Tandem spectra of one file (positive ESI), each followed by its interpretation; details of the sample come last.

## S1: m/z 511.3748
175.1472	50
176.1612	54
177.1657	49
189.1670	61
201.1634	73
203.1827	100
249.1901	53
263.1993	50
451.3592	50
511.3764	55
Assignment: The ion is C33H51O4+. This scan alone may not settle the call. Much of the strong signal is not assigned to this ion. Elutes at 475 s.

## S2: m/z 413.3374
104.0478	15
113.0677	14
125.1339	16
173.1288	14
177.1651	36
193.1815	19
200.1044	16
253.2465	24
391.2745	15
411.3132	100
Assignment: Tentative composition C28H45O2+. This scan alone may not settle the call. Much of the strong signal is not assigned to this ion. Elutes at 472 s.

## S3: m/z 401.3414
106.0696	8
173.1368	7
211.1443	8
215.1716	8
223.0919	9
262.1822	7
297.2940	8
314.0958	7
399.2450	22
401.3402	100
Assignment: Tentative composition C27H45O2+. Elutes at 482 s.

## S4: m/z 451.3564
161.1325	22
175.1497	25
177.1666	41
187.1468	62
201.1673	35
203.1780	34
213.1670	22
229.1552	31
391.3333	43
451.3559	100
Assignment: The ion is C31H47O2+. Elutes at 474 s.

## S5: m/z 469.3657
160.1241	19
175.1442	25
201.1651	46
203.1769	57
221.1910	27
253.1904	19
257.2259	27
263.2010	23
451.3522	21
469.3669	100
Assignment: Tentative composition C31H49O3+. Much of the strong signal is not assigned to this ion. Elutes at 474 s.

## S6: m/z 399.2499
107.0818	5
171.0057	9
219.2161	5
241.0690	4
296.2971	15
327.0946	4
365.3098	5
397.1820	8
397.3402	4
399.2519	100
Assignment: Tentative composition C23H36NaO4+. This scan alone may not settle the call. Elutes at 482 s.

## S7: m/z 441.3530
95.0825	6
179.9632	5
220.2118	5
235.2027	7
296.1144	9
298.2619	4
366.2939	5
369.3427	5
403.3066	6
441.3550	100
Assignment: Tentative composition C24H50NaO5+. This ion alone may not settle the call. Elutes at 472 s.

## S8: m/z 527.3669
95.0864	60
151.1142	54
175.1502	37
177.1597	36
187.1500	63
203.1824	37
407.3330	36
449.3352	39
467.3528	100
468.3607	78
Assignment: Fragments with one fitting formula: 95.0864 C7H11+. Formula: undetermined. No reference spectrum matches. Elutes at 468 s.

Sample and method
Species: Homo sapiens
Acquired on: maXis
Preparation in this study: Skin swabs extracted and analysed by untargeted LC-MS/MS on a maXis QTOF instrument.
Clinical group: psoriasis
Material: skin swab
Data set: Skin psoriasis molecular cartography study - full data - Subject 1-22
Tags: Skin, Psoriasis
